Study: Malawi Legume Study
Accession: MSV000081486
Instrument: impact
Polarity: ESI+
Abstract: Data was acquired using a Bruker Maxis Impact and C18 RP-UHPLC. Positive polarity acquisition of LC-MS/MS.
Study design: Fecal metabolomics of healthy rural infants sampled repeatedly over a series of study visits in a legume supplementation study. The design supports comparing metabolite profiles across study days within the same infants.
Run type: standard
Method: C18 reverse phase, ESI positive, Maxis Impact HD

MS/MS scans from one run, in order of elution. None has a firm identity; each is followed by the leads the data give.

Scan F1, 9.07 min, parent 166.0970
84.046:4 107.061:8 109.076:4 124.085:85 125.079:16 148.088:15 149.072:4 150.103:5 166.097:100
Best ion formula, uncertain: C8H12N3O+. A better scan would help confirm this.

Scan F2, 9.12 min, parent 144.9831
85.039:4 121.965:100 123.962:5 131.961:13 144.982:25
Best ion formula, uncertain: C5H2N2NaS+. A better scan would help confirm this. Some main peaks are unassigned, so the spectrum may be mixed.

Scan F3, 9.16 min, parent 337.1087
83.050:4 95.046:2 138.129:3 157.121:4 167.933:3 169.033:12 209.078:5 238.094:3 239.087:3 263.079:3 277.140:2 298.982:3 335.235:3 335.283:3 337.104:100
Small ions: 138.129 C9H16N+, 83.050 C5H7O+. Formula: undetermined. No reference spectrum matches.

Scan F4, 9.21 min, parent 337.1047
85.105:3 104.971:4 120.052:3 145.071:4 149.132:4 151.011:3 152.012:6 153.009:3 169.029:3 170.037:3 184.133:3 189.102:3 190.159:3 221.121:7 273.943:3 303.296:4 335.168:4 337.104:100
Best ion formula, uncertain: C20H17O5+. A better scan would help confirm this.

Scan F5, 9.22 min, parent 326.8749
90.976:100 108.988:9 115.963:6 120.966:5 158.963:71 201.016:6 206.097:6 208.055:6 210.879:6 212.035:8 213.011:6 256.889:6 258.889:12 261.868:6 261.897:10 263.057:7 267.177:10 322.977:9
Probably not a sample metabolite as such: salt cluster ion, C2H4O4Cl2F3Na3K+. Estimated probability 0.97.

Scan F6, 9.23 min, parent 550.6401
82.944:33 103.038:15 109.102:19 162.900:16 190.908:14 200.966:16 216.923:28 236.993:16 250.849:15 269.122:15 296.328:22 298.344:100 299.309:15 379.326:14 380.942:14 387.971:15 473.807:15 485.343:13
Small ions: 109.102 C8H13+, 103.038 C4H7O3+. Formula: undetermined. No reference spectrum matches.

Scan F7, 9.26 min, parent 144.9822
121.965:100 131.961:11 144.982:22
Likely inorganic or metal-containing ion. Estimated probability 0.80.

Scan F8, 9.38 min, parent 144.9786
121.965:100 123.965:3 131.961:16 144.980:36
Likely inorganic or metal-containing ion. Estimated probability 0.80.

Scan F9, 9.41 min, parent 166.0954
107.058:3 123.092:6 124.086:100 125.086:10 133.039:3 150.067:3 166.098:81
Ion C8H12N3O+, likely [M+H]+ of C8H11N3O; structure open. Estimated probability 0.87.
Ranked candidates for C8H11N3O [M+H]+: CC(=O)Nc1ccc(C)c(N)n1 (in silico) (8%); CC(=O)Nc1cc(C)cc(N)n1 (in silico) (4%); CC(=O)Nc1nc(N)ccc1C (in silico) (3%); none of these (85%)
Peak formulas, by exact mass: 166.098 C8H12N3O+ precursor; 124.086 C6H10N3+ (loss of C2H2O); 123.092 C7H11N2+ (loss of HNCO)

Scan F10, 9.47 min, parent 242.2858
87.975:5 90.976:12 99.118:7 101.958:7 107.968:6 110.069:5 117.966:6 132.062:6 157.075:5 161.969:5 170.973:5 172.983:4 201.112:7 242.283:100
Best ion formula, uncertain: C16H36N+. A better scan would help confirm this.

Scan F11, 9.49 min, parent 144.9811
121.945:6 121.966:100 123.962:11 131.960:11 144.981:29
Likely inorganic or metal-containing ion. Estimated probability 0.80.

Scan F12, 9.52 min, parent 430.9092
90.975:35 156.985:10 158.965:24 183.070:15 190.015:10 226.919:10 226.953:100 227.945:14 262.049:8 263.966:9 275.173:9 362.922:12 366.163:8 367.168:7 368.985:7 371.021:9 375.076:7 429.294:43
Likely inorganic or metal-containing ion. A better scan would help confirm this. Estimated probability 0.61.

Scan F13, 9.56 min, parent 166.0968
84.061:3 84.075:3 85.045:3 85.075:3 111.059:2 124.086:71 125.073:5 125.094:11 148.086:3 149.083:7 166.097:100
Ion formula C8H12N3O+; adduct and structure open. A better scan would help confirm this.

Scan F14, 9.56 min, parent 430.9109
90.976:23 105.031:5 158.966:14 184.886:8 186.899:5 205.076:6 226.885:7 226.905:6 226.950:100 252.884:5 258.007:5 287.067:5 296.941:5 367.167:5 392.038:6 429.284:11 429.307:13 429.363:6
Likely inorganic or metal-containing ion. A better scan would help confirm this. Estimated probability 0.66.

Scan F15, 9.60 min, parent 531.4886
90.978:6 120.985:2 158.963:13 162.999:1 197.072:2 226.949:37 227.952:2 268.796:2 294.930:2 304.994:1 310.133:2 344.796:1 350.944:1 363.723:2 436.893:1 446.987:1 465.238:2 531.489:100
Best ion formula, uncertain: C32H64N2NaO2+. This ion alone may not settle the call.

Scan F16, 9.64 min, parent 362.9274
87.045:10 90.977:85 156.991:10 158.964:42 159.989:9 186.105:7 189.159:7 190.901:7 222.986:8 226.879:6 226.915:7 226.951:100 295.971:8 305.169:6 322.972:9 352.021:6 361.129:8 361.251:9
Likely inorganic or metal-containing ion. Estimated probability 0.80.

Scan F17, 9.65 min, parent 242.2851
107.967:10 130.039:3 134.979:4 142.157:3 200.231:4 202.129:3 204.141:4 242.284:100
Best ion formula, uncertain: C16H36N+.

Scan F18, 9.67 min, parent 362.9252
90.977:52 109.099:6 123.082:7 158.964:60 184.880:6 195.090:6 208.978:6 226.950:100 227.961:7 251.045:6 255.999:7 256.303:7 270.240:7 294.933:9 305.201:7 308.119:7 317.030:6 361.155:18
Likely inorganic or metal-containing ion. Estimated probability 0.80.

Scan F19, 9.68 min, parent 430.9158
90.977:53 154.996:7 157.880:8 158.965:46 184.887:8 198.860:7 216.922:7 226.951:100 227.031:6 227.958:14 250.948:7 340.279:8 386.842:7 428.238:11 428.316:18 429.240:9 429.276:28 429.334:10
Likely inorganic or metal-containing ion. A better scan would help confirm this. Estimated probability 0.69.

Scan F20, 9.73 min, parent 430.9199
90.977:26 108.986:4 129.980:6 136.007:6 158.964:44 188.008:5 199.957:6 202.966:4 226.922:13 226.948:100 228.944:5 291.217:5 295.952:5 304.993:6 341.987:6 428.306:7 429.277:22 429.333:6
Likely inorganic or metal-containing ion. Estimated probability 0.80.

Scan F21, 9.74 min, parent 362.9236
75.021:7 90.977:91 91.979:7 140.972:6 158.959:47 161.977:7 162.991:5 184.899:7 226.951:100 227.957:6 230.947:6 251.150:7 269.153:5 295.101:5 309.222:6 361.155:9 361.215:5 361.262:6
Likely inorganic or metal-containing ion. Estimated probability 0.80.

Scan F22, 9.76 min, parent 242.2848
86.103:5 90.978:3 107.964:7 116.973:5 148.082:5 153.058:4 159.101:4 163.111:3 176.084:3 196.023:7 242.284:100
Best ion formula, uncertain: C16H36N+.

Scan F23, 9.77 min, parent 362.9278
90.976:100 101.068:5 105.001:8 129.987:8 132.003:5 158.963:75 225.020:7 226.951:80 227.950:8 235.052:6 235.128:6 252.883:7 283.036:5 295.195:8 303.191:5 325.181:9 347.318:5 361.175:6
Likely inorganic or metal-containing ion. Estimated probability 0.80.

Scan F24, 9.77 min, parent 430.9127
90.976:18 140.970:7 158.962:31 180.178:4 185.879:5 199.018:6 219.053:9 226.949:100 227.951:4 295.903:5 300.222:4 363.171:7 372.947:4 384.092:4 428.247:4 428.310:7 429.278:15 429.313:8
Likely inorganic or metal-containing ion. Estimated probability 0.80.

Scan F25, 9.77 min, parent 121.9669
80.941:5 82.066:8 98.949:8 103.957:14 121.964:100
Likely inorganic or metal-containing ion. Estimated probability 0.80.
